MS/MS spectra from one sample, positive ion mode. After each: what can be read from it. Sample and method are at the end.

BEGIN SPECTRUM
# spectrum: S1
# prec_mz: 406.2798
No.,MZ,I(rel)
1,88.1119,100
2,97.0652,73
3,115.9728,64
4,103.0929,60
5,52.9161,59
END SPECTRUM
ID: Tentative composition C20H40NO7+. This scan alone may not settle the call. The spectrum may be mixed. It comes off at 1798 s. Collision energy 30.

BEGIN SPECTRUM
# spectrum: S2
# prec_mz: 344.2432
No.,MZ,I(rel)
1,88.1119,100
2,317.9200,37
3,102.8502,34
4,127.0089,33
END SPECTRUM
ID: Tentative composition C18H34NO5+. Much of the strong signal is not assigned to this ion. The spectrum may be mixed. It comes off at 1798 s. Collision energy 30.

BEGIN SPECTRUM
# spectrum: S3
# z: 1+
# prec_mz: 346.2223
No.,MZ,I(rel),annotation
1,101.0597,100,C5H9O2+
2,99.0437,88,C5H7O2+
3,72.0643,69,
4,55.0541,66,C4H7+
5,53.9400,62,
END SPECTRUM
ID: Tentative composition C17H32NO6+. It comes off at 1799 s. Collision energy 30.

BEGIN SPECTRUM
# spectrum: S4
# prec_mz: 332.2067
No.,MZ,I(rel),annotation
1,169.0859,100,C9H13O3+
2,88.1120,66,C5H14N+
3,113.0592,49,C6H9O2+
4,123.1172,40,C9H15+
5,308.3614,35,
END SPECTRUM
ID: Tentative composition C16H30NO6+. This scan alone may not settle the call. It comes off at 1799 s. Collision energy 30.

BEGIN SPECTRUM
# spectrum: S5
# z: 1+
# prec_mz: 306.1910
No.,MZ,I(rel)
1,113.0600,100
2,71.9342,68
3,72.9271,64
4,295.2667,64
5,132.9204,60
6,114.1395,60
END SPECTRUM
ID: Tentative composition C14H28NO6+. This scan alone may not settle the call. Much of the strong signal is not assigned to this ion. It comes off at 1799 s. Collision energy 30.

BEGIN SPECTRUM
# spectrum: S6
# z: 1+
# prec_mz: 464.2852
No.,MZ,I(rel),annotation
1,97.0648,100,C6H9O+
2,99.0442,89,C5H7O2+
3,89.1135,79,
4,101.0593,74,C5H9O2+
5,55.0179,73,C3H3O+
6,113.0589,71,C6H9O2+
END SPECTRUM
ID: Tentative composition C22H42NO9+. This ion alone may not settle the call. It comes off at 1799 s. Collision energy 30.

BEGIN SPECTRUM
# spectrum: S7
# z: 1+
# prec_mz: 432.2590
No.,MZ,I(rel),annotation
1,88.1119,100,C5H14N+
2,74.0964,33,C4H12N+
3,99.0442,28,C5H7O2+
4,139.1645,23,
END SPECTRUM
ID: Tentative composition C21H38NO8+. This scan alone may not settle the call. The spectrum may be mixed. It comes off at 1799 s. Collision energy 30.

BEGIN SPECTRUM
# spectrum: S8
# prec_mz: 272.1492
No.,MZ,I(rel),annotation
1,167.1067,100,C10H15O2+
2,111.0438,67,C6H7O2+
3,255.1231,52,C13H19O5+
4,209.1175,48,C12H17O3+
5,255.1553,47,
6,232.7538,36,
END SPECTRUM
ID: Tentative composition C13H22NO5+. It comes off at 1799 s. Collision energy 30.

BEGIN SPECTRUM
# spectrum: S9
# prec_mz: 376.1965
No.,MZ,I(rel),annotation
1,99.0440,100,C5H7O2+
2,88.1119,86,C5H14N+
3,113.0596,73,C6H9O2+
4,157.0863,55,C8H13O3+
5,123.0813,52,
6,153.0911,48,C9H13O2+
7,355.1765,47,
8,311.7250,45,
9,60.0642,38,
END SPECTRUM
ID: Tentative composition C17H30NO8+. The spectrum may be mixed. It comes off at 1799 s. Collision energy 30.

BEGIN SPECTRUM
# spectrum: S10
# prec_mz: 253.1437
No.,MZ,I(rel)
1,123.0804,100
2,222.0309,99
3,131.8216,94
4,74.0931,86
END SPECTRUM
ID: Tentative composition C14H21O4+. This ion alone may not settle the call. Much of the strong signal is not assigned to this ion. The spectrum may be mixed. It comes off at 1800 s. Collision energy 30.

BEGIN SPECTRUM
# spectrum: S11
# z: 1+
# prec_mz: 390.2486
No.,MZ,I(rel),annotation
1,88.1119,100,C5H14N+
2,74.0963,63,C4H12N+
3,169.0856,56,C9H13O3+
4,149.0232,52,C8H5O3+
5,97.0646,48,C6H9O+
6,99.0438,46,C5H7O2+
7,123.0803,37,C8H11O+
8,113.0595,35,C6H9O2+
9,101.0594,29,C5H9O2+
10,109.0647,24,C7H9O+
11,115.0753,24,C6H11O2+
12,59.0603,23,
13,111.0803,22,C7H11O+
14,102.1273,17,C6H16N+
15,95.0852,16,C7H11+
16,121.1008,15,C9H13+
17,99.0800,15,C6H11O+
18,109.1006,13,C8H13+
19,137.0960,13,C9H13O+
20,111.0439,13,C6H7O2+
21,139.0749,13,C8H11O2+
22,141.0912,11,C8H13O2+
23,107.0855,11,C8H11+
24,60.0808,10,C3H10N+
25,127.0755,10,C7H11O2+
26,157.0864,10,C8H13O3+
27,125.0599,9,C7H9O2+
28,131.0699,9,C6H11O3+
END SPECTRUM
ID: Tentative composition C19H36NO7+. This scan alone may not settle the call. It comes off at 1800 s. Collision energy 30.

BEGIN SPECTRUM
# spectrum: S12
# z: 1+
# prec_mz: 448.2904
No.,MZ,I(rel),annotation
1,88.1117,100,
2,74.0965,28,
3,97.0648,24,C6H9O+
4,111.0438,20,C6H7O2+
5,264.9539,20,
6,102.1273,19,
7,59.0603,19,
8,101.0602,19,C5H9O2+
9,60.9651,18,
10,121.1015,17,C9H13+
11,85.9903,16,
12,109.8466,15,
END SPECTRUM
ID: Ion formula C22H42NO8+; adduct and structure open. This scan alone may not settle the call. It comes off at 1800 s. Collision energy 30.

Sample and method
Sample origin: Caenorhabditis elegans
MS platform: Thermo Orbitrap ID-X Tribrid
Medium: NGM plates with OP50, 51 mM NaCl
Genotype: wild type
Material: whole worms (day 1 adults)
Method: positive mode lipidomics, C18
Time: day 1 adult
Sample: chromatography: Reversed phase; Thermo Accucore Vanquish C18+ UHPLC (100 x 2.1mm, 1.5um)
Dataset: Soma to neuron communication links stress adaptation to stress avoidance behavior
